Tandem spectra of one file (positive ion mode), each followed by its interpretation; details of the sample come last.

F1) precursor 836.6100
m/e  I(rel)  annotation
184.0286  999  C8H9O3P+•
185.0149  42
524.4402  25
552.3937  20
651.5910  643  C41H79O5+
652.5276  32
653.5621  15
719.6222  19
776.6466  118
777.5759  53  C46H82O7P+ (C2H5NO lost)
Call: Tentative composition C48H87NO8P+. Likely class: Glycerophospholipids. Elutes at 46.6 min.

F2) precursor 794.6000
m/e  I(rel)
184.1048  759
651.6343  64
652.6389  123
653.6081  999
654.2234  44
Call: Tentative composition C46H85NO7P+. A better scan would help confirm this. Elutes at 44.7 min.

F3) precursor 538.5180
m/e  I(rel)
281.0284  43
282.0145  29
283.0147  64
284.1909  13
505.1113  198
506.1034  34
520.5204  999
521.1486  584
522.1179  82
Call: Ion formula C34H68NO3+; adduct and structure open. A better scan would help confirm this. Some main peaks are unassigned, so the spectrum may be mixed. Elutes at 44.1 min.

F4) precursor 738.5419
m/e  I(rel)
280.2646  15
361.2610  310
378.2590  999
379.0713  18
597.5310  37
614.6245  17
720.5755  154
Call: Ion formula C42H77NO7P+; adduct and structure open. A better scan would help confirm this. Elutes at 46.9 min.

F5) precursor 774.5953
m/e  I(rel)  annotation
184.0295  999
184.9032  47
198.0434  56
385.2665  195
390.2706  549
633.5717  57
650.5652  45  C40H77NO3P+
730.5274  30
731.5376  120
756.5978  85
Call: Tentative composition C43H85NO8P+. A better scan would help confirm this. Elutes at 44.3 min.

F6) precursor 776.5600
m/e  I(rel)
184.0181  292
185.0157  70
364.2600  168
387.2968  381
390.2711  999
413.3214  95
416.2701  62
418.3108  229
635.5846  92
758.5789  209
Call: Ion formula C45H79NO7P+; adduct and structure open. A better scan would help confirm this. Elutes at 45.2 min.

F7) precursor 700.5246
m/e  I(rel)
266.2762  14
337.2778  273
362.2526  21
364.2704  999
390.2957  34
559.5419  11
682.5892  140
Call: Tentative composition C39H75NO7P+. A better scan would help confirm this. Elutes at 44.4 min.

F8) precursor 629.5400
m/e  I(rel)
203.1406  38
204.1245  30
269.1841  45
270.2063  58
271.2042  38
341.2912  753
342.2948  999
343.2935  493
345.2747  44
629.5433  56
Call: Tentative composition C41H71O4+. What was isolated is the M+2 isotope of that ion. Elutes at 46.1 min.

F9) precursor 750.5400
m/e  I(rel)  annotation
184.0189  111
359.2587  278  C23H35O3+
361.2718  163  C23H37O3+
364.2608  999
365.2615  42
387.2908  443  C25H39O3+
390.2707  597
392.2789  904  C23H38NO4+
609.5353  122  C38H74O3P+
732.5800  369
Call: Tentative composition C43H77NO7P+. Likely class: Glycerophospholipids. Elutes at 46.4 min.

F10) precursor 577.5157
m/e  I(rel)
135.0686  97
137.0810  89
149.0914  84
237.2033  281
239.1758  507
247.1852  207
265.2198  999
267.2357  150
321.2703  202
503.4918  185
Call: Tentative composition C37H69O4+. A better scan would help confirm this. Elutes at 45.5 min.

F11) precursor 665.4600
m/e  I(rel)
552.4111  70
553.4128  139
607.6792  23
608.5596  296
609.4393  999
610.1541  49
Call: [M+H]+ of C42H63O4P; best candidate, uncertain: Tris(2,4-di-tert-butylphenyl)phosphate, CC(C)(C)c1ccc(OP(=O)(Oc2ccc(C(C)(C)C)cc2C(C)(C)C)Oc2ccc(C(C)(C)C)cc2C(C)(C)C)c(C(C)(C)C)c1. What was isolated is the M+2 isotope of that ion. Elutes at 46.9 min.

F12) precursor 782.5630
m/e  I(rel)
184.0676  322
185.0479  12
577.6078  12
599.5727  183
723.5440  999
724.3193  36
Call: Tentative composition C42H82NNaO8P+. A better scan would help confirm this. Some main peaks are unassigned, so the spectrum may be mixed. Elutes at 44.2 min.

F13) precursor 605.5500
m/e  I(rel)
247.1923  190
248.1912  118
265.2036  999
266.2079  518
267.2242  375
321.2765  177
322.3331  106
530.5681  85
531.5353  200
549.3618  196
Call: Tentative composition C39H73O4+. A better scan would help confirm this. Elutes at 45.4 min.

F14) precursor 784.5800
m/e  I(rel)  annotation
184.0611  999  C8H10NO4+
185.0257  73
186.0033  13
599.5310  10
600.5637  51
601.5706  22
723.5687  29
724.5579  317  C42H79NO6P+ (C2H4O2 lost)
725.5516  134  C42H78O7P+ (C2H5NO lost)
Call: Tentative composition C44H83NO8P+. Elutes at 45.6 min.

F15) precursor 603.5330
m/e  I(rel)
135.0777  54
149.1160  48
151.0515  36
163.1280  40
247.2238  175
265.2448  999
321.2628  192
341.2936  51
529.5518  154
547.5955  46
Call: Ion formula C39H71O4+; adduct and structure open. A better scan would help confirm this. Some main peaks are unassigned, so the spectrum may be mixed. Elutes at 45.8 min.

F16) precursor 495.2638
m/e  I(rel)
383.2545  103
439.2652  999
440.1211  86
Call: Ion formula C30H40O4P+; adduct and structure open. A better scan would help confirm this. Some main peaks are unassigned, so the spectrum may be mixed. Elutes at 47.2 min.

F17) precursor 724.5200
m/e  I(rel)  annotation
266.2298  17
361.2536  305  C26H33O+
364.2281  999  C24H30NO2+
365.1476  18
583.5289  18
600.5059  12
706.5221  153
Call: Tentative composition C41H75NO7P+. A better scan would help confirm this. Elutes at 45.9 min.

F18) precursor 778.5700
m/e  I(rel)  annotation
184.0436  31
386.3040  34
387.3174  24
389.3460  391
390.2805  999  C27H36NO+
392.3024  80
393.3130  94
394.3129  45
637.6110  83
760.6240  163
Call: Tentative composition C45H81NO7P+. A better scan would help confirm this. Elutes at 47.1 min.

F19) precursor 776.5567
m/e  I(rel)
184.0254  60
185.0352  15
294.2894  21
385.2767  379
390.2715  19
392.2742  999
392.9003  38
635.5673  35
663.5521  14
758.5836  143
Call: Tentative composition C45H79NO7P+. Elutes at 47.4 min.

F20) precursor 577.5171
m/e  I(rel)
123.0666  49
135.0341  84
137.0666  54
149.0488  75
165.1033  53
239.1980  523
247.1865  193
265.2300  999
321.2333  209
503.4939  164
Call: Ion formula C37H69O4+; adduct and structure open. A better scan would help confirm this. Some main peaks are unassigned, so the spectrum may be mixed. Elutes at 44.5 min.

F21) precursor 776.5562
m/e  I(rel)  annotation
184.0345  86
185.0307  20
292.2708  17
387.2918  406
390.2742  999  C20H41NO4P+
391.2728  20
416.2923  47
591.5876  25
635.5801  77
758.5811  139
Call: Tentative composition C45H79NO7P+. A better scan would help confirm this. Elutes at 44.2 min.

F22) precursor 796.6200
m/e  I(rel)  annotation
184.0248  951
185.0061  70
186.0232  17
613.5793  22
653.6124  65
654.6190  134  C44H80NO2+
655.6179  999
737.5149  112
Call: Tentative composition C46H87NO7P+. A better scan would help confirm this. Elutes at 45.9 min.

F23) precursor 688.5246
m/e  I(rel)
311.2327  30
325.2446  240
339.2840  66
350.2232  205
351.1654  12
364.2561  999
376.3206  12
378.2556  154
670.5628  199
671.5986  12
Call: Ion formula C38H75NO7P+; adduct and structure open. A better scan would help confirm this. Elutes at 45.6 min.

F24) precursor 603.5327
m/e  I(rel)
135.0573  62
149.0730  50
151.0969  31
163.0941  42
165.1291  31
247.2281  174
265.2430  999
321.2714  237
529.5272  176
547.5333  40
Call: Ion formula C39H71O4+; adduct and structure open. A better scan would help confirm this. Some main peaks are unassigned, so the spectrum may be mixed. Elutes at 44.9 min.

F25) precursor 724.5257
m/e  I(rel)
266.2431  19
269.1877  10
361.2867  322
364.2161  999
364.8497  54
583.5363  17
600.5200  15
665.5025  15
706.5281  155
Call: Tentative composition C41H75NO7P+. Likely class: Glycerophospholipids. Elutes at 47.1 min.

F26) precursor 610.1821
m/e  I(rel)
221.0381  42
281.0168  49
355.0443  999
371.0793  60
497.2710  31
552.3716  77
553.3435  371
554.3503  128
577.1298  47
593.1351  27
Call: Reads as siloxane background ion. A better scan would help confirm this. Elutes at 47.2 min.

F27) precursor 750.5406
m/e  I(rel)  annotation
266.2545  11
294.2756  16
359.2319  279  C19H36O4P+
361.2533  36
364.2278  429  C24H30NO2+
387.2708  172
390.2573  137
392.2682  999
609.5076  53
732.5344  213  C43H75NO6P+ (H2O lost)
Call: Tentative composition C43H77NO7P+. A better scan would help confirm this. Elutes at 45.3 min.

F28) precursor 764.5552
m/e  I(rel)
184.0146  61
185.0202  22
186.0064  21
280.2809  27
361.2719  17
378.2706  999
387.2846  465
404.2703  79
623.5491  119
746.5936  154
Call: Tentative composition C44H79NO7P+. A better scan would help confirm this. Elutes at 46.6 min.

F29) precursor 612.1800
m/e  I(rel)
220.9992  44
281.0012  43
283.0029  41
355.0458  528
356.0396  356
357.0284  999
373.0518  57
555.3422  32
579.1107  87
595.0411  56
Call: Reads as siloxane background ion. A better scan would help confirm this. Elutes at 47.3 min.

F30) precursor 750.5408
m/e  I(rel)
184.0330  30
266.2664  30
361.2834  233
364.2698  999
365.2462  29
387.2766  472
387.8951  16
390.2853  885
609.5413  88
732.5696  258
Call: Ion formula C43H77NO7P+; adduct and structure open. A better scan would help confirm this. Elutes at 44.2 min.

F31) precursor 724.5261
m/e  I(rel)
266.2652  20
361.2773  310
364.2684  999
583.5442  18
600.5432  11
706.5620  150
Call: Tentative composition C41H75NO7P+. Elutes at 44.9 min.

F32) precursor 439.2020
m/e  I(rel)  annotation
327.0782  999  C18H16O4P+
328.0815  149
383.1405  605  C22H24O4P+ (C4H8 lost)
384.1439  117
439.2033  135  C26H32O4P+ (precursor)
Call: C26H32O4P+; most likely C26H31O4P as [M+H]+. No structure assigned. Elutes at 47.4 min.
Structure candidates for C26H31O4P [M+H]+, most likely first: bis(4-tert-butylphenyl) phenyl phosphate, CC(C)(C)c1ccc(OP(=O)(Oc2ccccc2)Oc2ccc(C(C)(C)C)cc2)cc1: 0.30; bis(2-tert-butylphenyl) phenyl phosphate, CC(C)(C)c1ccccc1OP(=O)(Oc1ccccc1)Oc1ccccc1C(C)(C)C: 0.12; (2,4-ditert-butylphenyl) diphenyl phosphate, CC(C)(C)c1ccc(OP(=O)(Oc2ccccc2)Oc2ccccc2)c(C(C)(C)C)c1: 0.03; other: 0.55

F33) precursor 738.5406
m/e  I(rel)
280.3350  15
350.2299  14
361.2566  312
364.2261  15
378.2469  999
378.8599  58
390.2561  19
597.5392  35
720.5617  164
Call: Tentative composition C42H77NO7P+. Elutes at 44.6 min.

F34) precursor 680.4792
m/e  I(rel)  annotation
184.0611  27
331.2868  33
535.5612  33
557.5322  30
567.4219  42
568.3715  98
623.3907  183
624.4257  999  C39H61O4P+•
662.4752  106
663.5199  122
Call: Tentative composition C42H67NO4P+. Another ion of the same compound would help confirm this. Elutes at 46.9 min.

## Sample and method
Organism: Homo sapiens
Mass spectrometer: LTQ Orbitrap Velos
Preparation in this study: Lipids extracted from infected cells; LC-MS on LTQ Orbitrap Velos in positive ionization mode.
Strain: 2B4
Material: cells
Method: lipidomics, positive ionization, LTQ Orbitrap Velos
Dose: MOI 5
Time: 12 h post-infection
Treatment: icSARS-CoV infection
Project: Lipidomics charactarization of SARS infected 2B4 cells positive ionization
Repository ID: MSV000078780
